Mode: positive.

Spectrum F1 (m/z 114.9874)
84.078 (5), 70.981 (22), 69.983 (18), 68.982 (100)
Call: Likely inorganic or metal-containing ion. Estimated probability 0.80. Retention time: 1.0 min.

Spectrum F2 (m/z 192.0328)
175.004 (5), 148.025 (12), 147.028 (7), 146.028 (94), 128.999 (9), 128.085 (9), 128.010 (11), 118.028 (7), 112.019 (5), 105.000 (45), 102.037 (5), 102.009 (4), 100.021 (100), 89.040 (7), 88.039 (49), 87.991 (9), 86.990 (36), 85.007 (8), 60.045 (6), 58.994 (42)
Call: [M+H]+ of C6H9NO4S; best candidate, uncertain: 2-methyl-1,3-thiazolidine-2,4-dicarboxylic acid, CC1(C(=O)O)NC(C(=O)O)CS1. Estimated probability 0.51. Retention time: 1.4 min.
Structure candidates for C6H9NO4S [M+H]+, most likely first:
2-methyl-1,3-thiazolidine-2,4-dicarboxylic acid, CC1(C(=O)O)NC(C(=O)O)CS1 (0.51)
2-(carboxymethyl)-1,3-thiazolidine-4-carboxylic acid, O=C(O)CC1NC(C(=O)O)CS1 (0.06)
thiomorpholine-3,5-dicarboxylic acid, O=C(O)C1CSCC(C(=O)O)N1 (0.06)
thiomorpholine-2,5-dicarboxylic acid, O=C(O)C1CSC(C(=O)O)CN1 (0.05)
2-methyl-1,3-thiazolidine-2,5-dicarboxylic acid, CC1(C(=O)O)NCC(C(=O)O)S1 (0.04)
other (0.28)
Peak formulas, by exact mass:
128.010 = C5H4O4+•
105.000 = C3H5O2S+
102.037 = C4H8NS+
100.021 = C4H6NS+
88.039 = C3H6NO2+
86.990 = C3H3OS+
60.045 = C2H6NO+
58.994 = C2H3S+

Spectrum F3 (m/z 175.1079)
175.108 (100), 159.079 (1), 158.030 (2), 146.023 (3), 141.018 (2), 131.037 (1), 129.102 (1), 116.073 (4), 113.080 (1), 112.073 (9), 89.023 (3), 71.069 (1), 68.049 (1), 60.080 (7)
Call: Tentative composition C7H15N2O3+. A better scan would help confirm this. Retention time: 1.5 min.

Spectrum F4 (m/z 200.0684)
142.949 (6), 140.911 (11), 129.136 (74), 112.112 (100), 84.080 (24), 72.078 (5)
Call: Likely formula C7H15NO3 ([M+K]+, ion C7H15KNO3+). This ion alone may not settle the call. Estimated probability 0.82. Retention time: 1.3 min.
Peak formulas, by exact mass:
84.080 = C5H10N+

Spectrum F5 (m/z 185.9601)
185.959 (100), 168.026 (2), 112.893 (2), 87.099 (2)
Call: Likely inorganic or metal-containing ion. A better scan would help confirm this. Estimated probability 0.75. Retention time: 1.2 min.

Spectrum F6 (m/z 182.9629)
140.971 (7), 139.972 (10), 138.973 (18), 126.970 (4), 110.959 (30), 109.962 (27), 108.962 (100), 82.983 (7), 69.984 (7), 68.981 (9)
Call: Likely inorganic or metal-containing ion. Estimated probability 0.80. Retention time: 1.0 min.

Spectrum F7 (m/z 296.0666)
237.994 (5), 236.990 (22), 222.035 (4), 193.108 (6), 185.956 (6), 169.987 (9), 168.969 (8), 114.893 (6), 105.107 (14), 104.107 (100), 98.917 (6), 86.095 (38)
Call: [M+K]+ of C8H20NO6P, probably Glycero-3-phosphocholine, C[N+](C)(C)CCOP(=O)([O-])OCC(O)CO. A better scan would help confirm this. Estimated probability 0.81. Retention time: 1.3 min.
Structure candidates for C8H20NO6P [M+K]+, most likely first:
Glycero-3-phosphocholine, C[N+](C)(C)CCOP(=O)([O-])OCC(O)CO (0.81)
other (0.19)
Peak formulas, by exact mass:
104.107 = C5H14NO+ choline

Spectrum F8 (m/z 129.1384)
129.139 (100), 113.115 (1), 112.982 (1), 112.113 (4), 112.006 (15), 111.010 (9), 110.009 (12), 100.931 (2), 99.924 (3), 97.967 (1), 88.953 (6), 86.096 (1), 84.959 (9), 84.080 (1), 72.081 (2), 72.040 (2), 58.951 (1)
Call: Tentative composition C7H17N2+. Retention time: 1.0 min.

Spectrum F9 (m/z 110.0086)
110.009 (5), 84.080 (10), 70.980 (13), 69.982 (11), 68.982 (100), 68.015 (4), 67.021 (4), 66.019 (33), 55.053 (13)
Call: Likely inorganic or metal-containing ion. Estimated probability 0.80. Retention time: 1.0 min.

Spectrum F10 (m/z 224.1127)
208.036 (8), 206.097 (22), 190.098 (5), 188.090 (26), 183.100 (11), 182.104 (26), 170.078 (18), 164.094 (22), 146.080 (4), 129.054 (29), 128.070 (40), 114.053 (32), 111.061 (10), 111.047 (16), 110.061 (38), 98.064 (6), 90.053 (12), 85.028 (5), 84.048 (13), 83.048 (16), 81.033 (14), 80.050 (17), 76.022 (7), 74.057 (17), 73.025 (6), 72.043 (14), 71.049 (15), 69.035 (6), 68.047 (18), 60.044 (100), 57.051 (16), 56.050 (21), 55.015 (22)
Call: Tentative composition C8H18NO6+. The call may need more than this one scan. Retention time: 1.4 min.

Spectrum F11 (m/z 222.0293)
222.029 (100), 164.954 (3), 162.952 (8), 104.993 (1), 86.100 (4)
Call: Likely inorganic or metal-containing ion. Estimated probability 0.80. Retention time: 1.3 min.

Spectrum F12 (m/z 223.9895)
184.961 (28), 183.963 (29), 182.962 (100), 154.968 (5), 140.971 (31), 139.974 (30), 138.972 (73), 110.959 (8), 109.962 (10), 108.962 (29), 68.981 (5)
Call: Likely inorganic or metal-containing ion. Estimated probability 0.80. Retention time: 1.0 min.

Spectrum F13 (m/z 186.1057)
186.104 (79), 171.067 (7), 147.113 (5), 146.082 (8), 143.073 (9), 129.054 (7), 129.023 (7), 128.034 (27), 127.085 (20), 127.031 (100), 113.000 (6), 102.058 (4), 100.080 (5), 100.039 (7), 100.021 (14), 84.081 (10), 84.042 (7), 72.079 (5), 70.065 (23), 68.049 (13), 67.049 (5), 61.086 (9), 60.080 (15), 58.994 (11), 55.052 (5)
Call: Neutral losses: C3H9N to 127.031. Low-mass fragments fit 84.081 C5H10N+, 70.065 C4H8N+, 68.049 C4H6N+, 60.080 C3H10N+. Retention time: 1.5 min.

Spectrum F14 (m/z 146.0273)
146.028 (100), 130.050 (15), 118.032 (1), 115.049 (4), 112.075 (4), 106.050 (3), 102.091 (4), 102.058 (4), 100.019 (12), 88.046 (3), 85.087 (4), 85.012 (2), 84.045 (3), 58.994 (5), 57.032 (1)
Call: The ion is C5H8NO2S+. A better scan would help confirm this. Retention time: 1.5 min.

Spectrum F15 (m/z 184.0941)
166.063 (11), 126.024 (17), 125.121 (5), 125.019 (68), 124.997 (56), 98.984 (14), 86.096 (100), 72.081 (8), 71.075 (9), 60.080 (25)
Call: The ion is C7H15NNaO3+. This ion alone may not settle the call. Retention time: 1.3 min.

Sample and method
Organism: Homo sapiens
Acquired on: 6545 Q-TOF LC/MS
This injection: material: lung cancer cell lysate; strain: A549
Data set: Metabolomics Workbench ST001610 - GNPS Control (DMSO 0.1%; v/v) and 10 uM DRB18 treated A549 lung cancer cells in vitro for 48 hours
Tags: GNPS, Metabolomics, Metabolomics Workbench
